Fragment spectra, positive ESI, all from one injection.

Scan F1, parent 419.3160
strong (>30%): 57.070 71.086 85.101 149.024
Ranked ion formulas (unconfirmed): C26H43O4+ (68% of fragment height). If right, neutral C26H42O4, [M+H]+. Assuming C26H43O4+: fragment formulas: 149.024 C8H5O3+, 85.101 C6H13+, 71.086 C5H11+, 57.070 C4H9+. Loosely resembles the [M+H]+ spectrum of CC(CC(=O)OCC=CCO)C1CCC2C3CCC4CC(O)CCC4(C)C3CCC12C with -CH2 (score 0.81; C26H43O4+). Retention 727 s.

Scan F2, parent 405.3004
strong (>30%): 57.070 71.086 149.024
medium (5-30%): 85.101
Likely formula C25H40O4 ([M+H]+, ion C25H41O4+). Class: Benzene and substituted derivatives. Retention 752 s.
Possible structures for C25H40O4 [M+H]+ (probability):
  1-O-heptyl 2-O-(8-methylnonyl) benzene-1,2-dicarboxylate, CCCCCCCOC(=O)c1ccccc1C(=O)OCCCCCCCC(C)C 0.20
  CC(C)CCCCCCCOC(=O)c1ccccc1C(=O)OCCCCC(C)C (in silico) 0.10
  CC(C)CCCCCCOC(=O)c1ccccc1C(=O)OCCCCCC(C)C 0.05
  CCCCCCCCCCOC(=O)c1ccccc1C(=O)OC(C(C)C)C(C)C 0.04
  other 0.61
Annotated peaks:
  m/z 57.070 C4H9+
  m/z 71.086 C5H11+
  m/z 85.101 C6H13+
  m/z 149.024 C8H5O3+

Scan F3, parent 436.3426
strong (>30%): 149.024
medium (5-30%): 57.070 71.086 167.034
Likely formula C26H42O4 ([M+NH4]+, ion C26H46NO4+). Class: Benzene and substituted derivatives. Retention 749 s.
Possible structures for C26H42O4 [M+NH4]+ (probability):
  Dinonyl phthalate, CCCCCCCCCOC(=O)c1ccccc1C(=O)OCCCCCCCCC 0.11
  Octyl decyl phthalate, CCCCCCCCCCOC(=O)c1ccccc1C(=O)OCCCCCCCC 0.05
  1-O-heptyl 2-O-undecyl benzene-1,2-dicarboxylate, CCCCCCCCCCCOC(=O)c1ccccc1C(=O)OCCCCCCC 0.04
  bis(2-ethylheptyl) benzene-1,2-dicarboxylate, CCCCCC(CC)COC(=O)c1ccccc1C(=O)OCC(CC)CCCCC 0.03
  other 0.77
Annotated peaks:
  m/z 57.070 C4H9+
  m/z 71.086 C5H11+
  m/z 149.024 C8H5O3+
  m/z 167.034 C8H7O4+

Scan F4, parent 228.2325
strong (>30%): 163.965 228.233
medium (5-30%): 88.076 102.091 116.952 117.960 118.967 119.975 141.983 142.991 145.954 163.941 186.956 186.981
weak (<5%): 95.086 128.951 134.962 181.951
The ion is C14H30NO+. Retention 682 s.

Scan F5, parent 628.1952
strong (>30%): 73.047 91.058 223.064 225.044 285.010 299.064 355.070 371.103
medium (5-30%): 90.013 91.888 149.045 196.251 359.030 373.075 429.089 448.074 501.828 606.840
Likely siloxane background ion. Retention 735 s.

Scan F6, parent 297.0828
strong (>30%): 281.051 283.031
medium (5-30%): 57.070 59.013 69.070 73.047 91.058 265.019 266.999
Probably not a sample metabolite as such: iron adduct ion, FeC10H25O4S+. Retention 674 s.

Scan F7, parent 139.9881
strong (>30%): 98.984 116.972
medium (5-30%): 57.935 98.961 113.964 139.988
Likely inorganic or metal-containing ion. Retention 670 s.

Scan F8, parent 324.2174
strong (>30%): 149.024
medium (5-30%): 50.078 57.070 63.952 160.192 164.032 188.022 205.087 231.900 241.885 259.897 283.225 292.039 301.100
Likely formula C18H26O4 ([M+NH4]+, ion C18H30NO4+). Class: Benzene and substituted derivatives. This scan alone may not settle the call. Retention 677 s.
Annotated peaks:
  m/z 57.070 C4H9+
  m/z 149.024 C8H5O3+

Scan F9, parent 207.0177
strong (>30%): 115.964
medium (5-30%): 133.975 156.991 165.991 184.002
Likely inorganic or metal-containing ion. Retention 668 s.

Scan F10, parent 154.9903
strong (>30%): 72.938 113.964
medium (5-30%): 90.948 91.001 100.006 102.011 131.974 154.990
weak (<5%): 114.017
Probably not a sample metabolite as such: iron adduct ion, FeC4H7N2O+. Retention 668 s.

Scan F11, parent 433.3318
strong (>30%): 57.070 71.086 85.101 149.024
Likely formula C27H44O4 ([M+H]+, ion C27H45O4+). Class: Benzene and substituted derivatives. Retention 707 s.
Possible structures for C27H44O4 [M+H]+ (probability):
  CC(C)CCCCCCCOC(=O)c1ccccc1C(=O)OCCCCCCC(C)C 0.14
  2-O-decyl 1-O-nonyl benzene-1,2-dicarboxylate, CCCCCCCCCCOC(=O)c1ccccc1C(=O)OCCCCCCCCC 0.09
  other 0.77
Annotated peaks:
  m/z 57.070 C4H9+
  m/z 71.086 C5H11+
  m/z 85.101 C6H13+
  m/z 149.024 C8H5O3+

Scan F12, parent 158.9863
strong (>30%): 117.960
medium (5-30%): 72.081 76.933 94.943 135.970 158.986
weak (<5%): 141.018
Likely inorganic or metal-containing ion. Retention 661 s.

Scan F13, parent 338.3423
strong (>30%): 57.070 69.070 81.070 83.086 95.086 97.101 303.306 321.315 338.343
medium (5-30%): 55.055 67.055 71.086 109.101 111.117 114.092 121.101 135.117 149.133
Likely formula C22H43NO ([M+H]+, ion C22H44NO+). Class: Fatty Acyls. Retention 703 s.
Annotated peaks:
  m/z 55.055 C4H7+
  m/z 57.070 C4H9+
  m/z 67.055 C5H7+
  m/z 69.070 C5H9+
  m/z 71.086 C5H11+
  m/z 81.070 C6H9+
  m/z 83.086 C6H11+
  m/z 95.086 C7H11+
  m/z 97.101 C7H13+
  m/z 109.101 C8H13+
  m/z 111.117 C8H15+
  m/z 114.092 C6H12NO+
  m/z 121.101 C9H13+
  m/z 135.117 C10H15+
  m/z 149.133 C11H17+
  m/z 303.306 C22H39+ loss of H2O + NH3
  m/z 321.315 C22H41O+ loss of NH3
  m/z 338.343 C22H44NO+ (precursor)

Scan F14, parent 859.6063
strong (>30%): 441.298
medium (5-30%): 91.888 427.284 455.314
Ion formula probably C52H84NaO8+. Retention 760 s.
Annotated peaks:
  m/z 427.284 C25H40NaO4+
  m/z 441.298 C26H42NaO4+
  m/z 455.314 C27H44NaO4+

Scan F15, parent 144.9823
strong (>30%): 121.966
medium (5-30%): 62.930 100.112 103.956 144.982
Likely inorganic or metal-containing ion. Retention 730 s.

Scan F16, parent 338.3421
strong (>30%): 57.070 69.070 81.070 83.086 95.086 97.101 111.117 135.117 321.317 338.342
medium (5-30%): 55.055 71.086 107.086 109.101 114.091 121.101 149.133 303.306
Likely formula C22H43NO ([M+H]+, ion C22H44NO+). Class: Fatty Acyls. Retention 682 s.
Annotated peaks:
  m/z 55.055 C4H7+
  m/z 57.070 C4H9+
  m/z 69.070 C5H9+
  m/z 71.086 C5H11+
  m/z 81.070 C6H9+
  m/z 83.086 C6H11+
  m/z 95.086 C7H11+
  m/z 97.101 C7H13+
  m/z 107.086 C8H11+
  m/z 109.101 C8H13+
  m/z 111.117 C8H15+
  m/z 114.091 C6H12NO+
  m/z 121.101 C9H13+
  m/z 135.117 C10H15+
  m/z 149.133 C11H17+
  m/z 303.306 C22H39+ loss of H2O + NH3
  m/z 338.342 C22H44NO+ (precursor)

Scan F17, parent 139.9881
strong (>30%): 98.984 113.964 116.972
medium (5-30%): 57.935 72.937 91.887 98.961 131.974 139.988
Likely inorganic or metal-containing ion. Retention 692 s.

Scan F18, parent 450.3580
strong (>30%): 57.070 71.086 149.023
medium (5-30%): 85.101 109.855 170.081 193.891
Likely formula C27H44O4 ([M+NH4]+, ion C27H48NO4+). Class: Benzene and substituted derivatives. Retention 761 s.
Possible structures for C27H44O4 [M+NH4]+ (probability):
  CC(C)CCCCCCCOC(=O)c1ccccc1C(=O)OCCCCCCC(C)C 0.11
  other 0.89
Annotated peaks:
  m/z 57.070 C4H9+
  m/z 71.086 C5H11+
  m/z 85.101 C6H13+
  m/z 149.023 C8H5O3+
  m/z 170.081 C8H12NO3+

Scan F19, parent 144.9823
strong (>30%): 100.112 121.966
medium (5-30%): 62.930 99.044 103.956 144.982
Likely inorganic or metal-containing ion. This scan alone may not settle the call. Retention 677 s.

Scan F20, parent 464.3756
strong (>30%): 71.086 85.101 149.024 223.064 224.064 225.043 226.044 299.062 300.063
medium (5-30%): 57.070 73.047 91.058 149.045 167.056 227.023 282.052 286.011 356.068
Unassigned. Retention 697 s.

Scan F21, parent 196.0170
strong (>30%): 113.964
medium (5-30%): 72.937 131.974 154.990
Likely inorganic or metal-containing ion. Retention 679 s.

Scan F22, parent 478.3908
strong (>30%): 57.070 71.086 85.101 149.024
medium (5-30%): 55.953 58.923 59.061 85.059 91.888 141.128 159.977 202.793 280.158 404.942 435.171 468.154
Likely formula C29H48O4 ([M+NH4]+, ion C29H52NO4+). Class: Benzene and substituted derivatives. Retention 726 s.
Possible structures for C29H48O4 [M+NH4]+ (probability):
  1-O-decyl 2-O-undecyl benzene-1,2-dicarboxylate, CCCCCCCCCCCOC(=O)c1ccccc1C(=O)OCCCCCCCCCC 0.16
  CC(C)CCCCCCCCOC(=O)c1ccccc1C(=O)OCCCCCCCC(C)C 0.04
  other 0.80
Annotated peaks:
  m/z 57.070 C4H9+
  m/z 71.086 C5H11+
  m/z 85.101 C6H13+
  m/z 141.128 C9H17O+
  m/z 149.024 C8H5O3+

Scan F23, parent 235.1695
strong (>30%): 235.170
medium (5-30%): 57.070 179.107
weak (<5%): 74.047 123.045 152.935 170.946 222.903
Likely 3,5-Ditert-butyl-4-hydroxybenzaldehyde, CC(C)(C)c1cc(C=O)cc(C(C)(C)C)c1O (C15H22O2, [M+H]+). Retention 662 s.
Possible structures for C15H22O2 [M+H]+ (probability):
  3,5-Ditert-butyl-4-hydroxybenzaldehyde, CC(C)(C)c1cc(C=O)cc(C(C)(C)C)c1O 0.88
  3,5-Di-tert-butylsalicylaldehyde, CC(C)(C)c1cc(C=O)c(O)c(C(C)(C)C)c1 0.06
  other 0.06
Annotated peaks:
  m/z 57.070 C4H9+ (*C(C)(C)C)
  m/z 123.045 C7H7O2+
  m/z 179.107 C11H15O2+ (*c1cc(C=O)cc(C(C)(C)C)c1O)
  m/z 235.170 C15H23O2+ (precursor)

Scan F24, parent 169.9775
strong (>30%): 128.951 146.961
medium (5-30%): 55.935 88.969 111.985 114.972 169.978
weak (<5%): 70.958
Likely inorganic or metal-containing ion. Retention 683 s.

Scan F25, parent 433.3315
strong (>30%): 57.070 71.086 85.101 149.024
Likely formula C27H44O4 ([M+H]+, ion C27H45O4+). Class: Benzene and substituted derivatives. Retention 733 s.
Possible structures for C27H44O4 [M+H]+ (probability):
  CC(C)CCCCCCCOC(=O)c1ccccc1C(=O)OCCCCCCC(C)C 0.14
  2-O-decyl 1-O-nonyl benzene-1,2-dicarboxylate, CCCCCCCCCCOC(=O)c1ccccc1C(=O)OCCCCCCCCC 0.09
  other 0.77
Annotated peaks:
  m/z 57.070 C4H9+
  m/z 71.086 C5H11+
  m/z 85.101 C6H13+
  m/z 149.024 C8H5O3+

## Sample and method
Mass spectrometer: Q Exactive
Study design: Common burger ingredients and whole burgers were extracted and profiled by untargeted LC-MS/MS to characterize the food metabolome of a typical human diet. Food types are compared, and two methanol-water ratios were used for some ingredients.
Run type: blank
Method: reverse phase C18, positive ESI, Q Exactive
Title: Burger ingredients common human diet
MassIVE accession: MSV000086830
